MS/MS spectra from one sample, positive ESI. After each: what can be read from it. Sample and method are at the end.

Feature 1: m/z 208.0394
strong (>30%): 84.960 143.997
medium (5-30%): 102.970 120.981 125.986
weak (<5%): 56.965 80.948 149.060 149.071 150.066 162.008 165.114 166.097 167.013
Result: Probably not a sample metabolite as such: calcium adduct ion, CaC7H10N3O2+. tR 4.9 min.

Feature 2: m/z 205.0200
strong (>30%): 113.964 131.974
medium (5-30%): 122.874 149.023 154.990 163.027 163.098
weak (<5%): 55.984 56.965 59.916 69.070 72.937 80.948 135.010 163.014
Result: Likely inorganic or metal-containing ion. tR 4.9 min.

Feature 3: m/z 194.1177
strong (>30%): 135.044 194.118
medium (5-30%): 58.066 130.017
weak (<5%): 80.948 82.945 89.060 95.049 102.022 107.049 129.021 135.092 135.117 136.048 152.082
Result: Likely formula C11H16NO2 ([M]+, ion C11H16NO2+). tR 5.0 min.
Ranked candidates for C11H16NO2 [M]+: (4-carboxyphenyl)methyl-trimethylazanium, C[N+](C)(C)Cc1ccc(C(=O)O)cc1: 0.57; (3-carboxyphenyl)methyl-trimethylazanium, C[N+](C)(C)Cc1cccc(C(=O)O)c1: 0.06; other: 0.37

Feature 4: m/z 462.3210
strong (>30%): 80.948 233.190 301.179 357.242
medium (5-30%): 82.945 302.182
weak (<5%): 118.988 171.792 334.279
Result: Fragment formulas: 357.242 C23H33O3+, 301.179 C19H25O3+, 233.190 C16H25O+. Best ion formula, uncertain: C27H44NO5+. tR 5.0 min.

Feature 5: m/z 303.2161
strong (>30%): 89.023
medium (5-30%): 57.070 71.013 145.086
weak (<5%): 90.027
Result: Assigned ions: 145.086 C7H13O3+, 89.023 C3H5O3+, 71.013 C3H3O2+, 57.070 C4H9+. Tentatively dibutyl 2-butoxybutanedioate, CCCCOC(=O)CC(OCCCC)C(=O)OCCCC (C16H30O5, [M+H]+). tR 5.0 min.
Ranked candidates for C16H30O5 [M+H]+: dibutyl 2-butoxybutanedioate, CCCCOC(=O)CC(OCCCC)C(=O)OCCCC: 0.60; bis(2-methylpropyl) 2-(2-methylpropoxy)butanedioate, CC(C)COC(=O)CC(OCC(C)C)C(=O)OCC(C)C: 0.09; other: 0.31

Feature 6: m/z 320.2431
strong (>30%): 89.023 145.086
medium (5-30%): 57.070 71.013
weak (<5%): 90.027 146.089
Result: Tentatively dibutyl 2-butoxybutanedioate, CCCCOC(=O)CC(OCCCC)C(=O)OCCCC (C16H30O5, [M+NH4]+). tR 5.0 min.
Ranked candidates for C16H30O5 [M+NH4]+: dibutyl 2-butoxybutanedioate, CCCCOC(=O)CC(OCCCC)C(=O)OCCCC: 0.55; bis(2-methylpropyl) 2-(2-methylpropoxy)butanedioate, CC(C)COC(=O)CC(OCC(C)C)C(=O)OCC(C)C: 0.15; bis(2-methylpropyl) 2-butoxybutanedioate, CCCCOC(CC(=O)OCC(C)C)C(=O)OCC(C)C: 0.04; other: 0.26

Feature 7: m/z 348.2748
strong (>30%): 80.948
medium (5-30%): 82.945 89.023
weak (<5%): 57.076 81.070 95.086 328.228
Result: Best ion formula, uncertain: C18H38NO5+. A better scan would help confirm this. Much of the strong signal is not assigned to this ion. tR 5.0 min.

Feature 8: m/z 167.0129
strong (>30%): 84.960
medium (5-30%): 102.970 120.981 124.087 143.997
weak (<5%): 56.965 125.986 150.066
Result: Likely inorganic or metal-containing ion. tR 5.0 min.

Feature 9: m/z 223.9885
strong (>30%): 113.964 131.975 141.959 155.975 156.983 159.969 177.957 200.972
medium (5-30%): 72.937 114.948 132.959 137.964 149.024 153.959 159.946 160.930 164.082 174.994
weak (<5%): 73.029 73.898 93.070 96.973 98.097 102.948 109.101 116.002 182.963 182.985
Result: Likely inorganic or metal-containing ion. tR 5.0 min.

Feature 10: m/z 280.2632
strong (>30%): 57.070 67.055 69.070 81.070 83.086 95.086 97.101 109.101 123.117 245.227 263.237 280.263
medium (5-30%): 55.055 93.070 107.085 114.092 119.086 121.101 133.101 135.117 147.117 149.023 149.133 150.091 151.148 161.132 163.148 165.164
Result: A weak lead: FA 18:2 amide, C18H33NO, [M+H]+. tR 5.0 min.

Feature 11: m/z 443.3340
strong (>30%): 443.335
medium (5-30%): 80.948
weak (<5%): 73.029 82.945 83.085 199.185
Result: Low-mass fragments fit 83.085 C6H11+, 73.029 C3H5O2+. tR 5.0 min.

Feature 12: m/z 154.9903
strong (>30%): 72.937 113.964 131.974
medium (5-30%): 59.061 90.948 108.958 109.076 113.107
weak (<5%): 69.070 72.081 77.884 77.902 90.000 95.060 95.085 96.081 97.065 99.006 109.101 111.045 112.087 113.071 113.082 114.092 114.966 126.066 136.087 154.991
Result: Likely inorganic or metal-containing ion. tR 5.0 min.

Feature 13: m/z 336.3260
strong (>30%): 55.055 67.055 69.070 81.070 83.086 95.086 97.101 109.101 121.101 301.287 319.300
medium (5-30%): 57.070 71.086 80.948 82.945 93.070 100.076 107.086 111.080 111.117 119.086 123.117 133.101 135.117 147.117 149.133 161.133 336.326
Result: Fragments: 95.086 C7H11+, 81.070 C6H9+, 69.070 C5H9+. A weak lead: FA 22:2 amide, C22H41NO, [M+H]+. tR 5.0 min.

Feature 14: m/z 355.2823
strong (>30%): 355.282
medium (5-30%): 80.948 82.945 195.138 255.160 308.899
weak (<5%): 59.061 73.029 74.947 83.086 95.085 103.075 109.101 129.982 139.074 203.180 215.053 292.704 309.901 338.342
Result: Best ion formula, uncertain: C21H39O4+. A better scan would help confirm this. tR 5.0 min.

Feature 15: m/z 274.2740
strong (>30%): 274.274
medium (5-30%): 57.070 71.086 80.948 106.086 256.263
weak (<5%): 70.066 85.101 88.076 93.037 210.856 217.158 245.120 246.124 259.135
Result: Likely formula C16H35NO2 ([M+H]+, ion C16H36NO2+). tR 5.1 min.
Ranked candidates: Lauryldiethanolamine, CCCCCCCCCCCCN(CCO)CCO as [M+H]+: 0.44; Palmitic acid, CCCCCCCCCCCCCCCC(=O)O as [M+NH4]+: 0.06; other: 0.50

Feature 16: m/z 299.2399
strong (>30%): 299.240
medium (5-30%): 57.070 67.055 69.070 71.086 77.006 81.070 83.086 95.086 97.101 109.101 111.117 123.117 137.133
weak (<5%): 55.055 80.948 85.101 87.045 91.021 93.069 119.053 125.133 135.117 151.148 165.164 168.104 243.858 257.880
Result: Tentative formulas, best first: C18H35OS+ (97% of fragment height). Low-mass fragments fit 109.101 C8H13+, 97.101 C7H13+, 95.086 C7H11+, 83.086 C6H11+, 69.070 C5H9+. tR 5.1 min.

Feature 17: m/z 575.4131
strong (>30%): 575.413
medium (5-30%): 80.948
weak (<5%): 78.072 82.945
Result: Ion formula C29H60NaO9+; adduct and structure open. Another ion of the same compound would help confirm this. tR 5.1 min.

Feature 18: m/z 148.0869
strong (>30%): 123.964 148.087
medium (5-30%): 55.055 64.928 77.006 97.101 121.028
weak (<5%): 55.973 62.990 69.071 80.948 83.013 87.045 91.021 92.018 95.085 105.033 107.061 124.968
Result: Ion formula C8H10N3+; adduct and structure open. A better scan would help confirm this. tR 5.1 min.

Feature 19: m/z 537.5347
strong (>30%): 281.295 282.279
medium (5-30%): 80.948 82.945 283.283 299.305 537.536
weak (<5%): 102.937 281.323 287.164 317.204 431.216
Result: Fragments: 282.279 C18H36NO+, 281.295 C18H37N2+. [M+H]+ of C34H68N2O2; probably N-[2-(hexadecanoylamino)ethyl]hexadecanamide, CCCCCCCCCCCCCCCC(=O)NCCNC(=O)CCCCCCCCCCCCCCC or a near isomer. Likely class: Fatty Acyls. tR 5.1 min.
Ranked candidates for C34H68N2O2 [M+H]+: N-[2-(hexadecanoylamino)ethyl]hexadecanamide, CCCCCCCCCCCCCCCC(=O)NCCNC(=O)CCCCCCCCCCCCCCC: 0.73; other: 0.27

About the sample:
Source given for the study: environmental samples
Mass spectrometer: Q Exactive
Preparation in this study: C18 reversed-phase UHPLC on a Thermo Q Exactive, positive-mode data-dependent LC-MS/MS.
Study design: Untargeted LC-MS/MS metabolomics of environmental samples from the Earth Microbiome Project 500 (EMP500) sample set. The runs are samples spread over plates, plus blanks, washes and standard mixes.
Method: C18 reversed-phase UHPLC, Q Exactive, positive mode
Title: EMP 500 Metabolomics
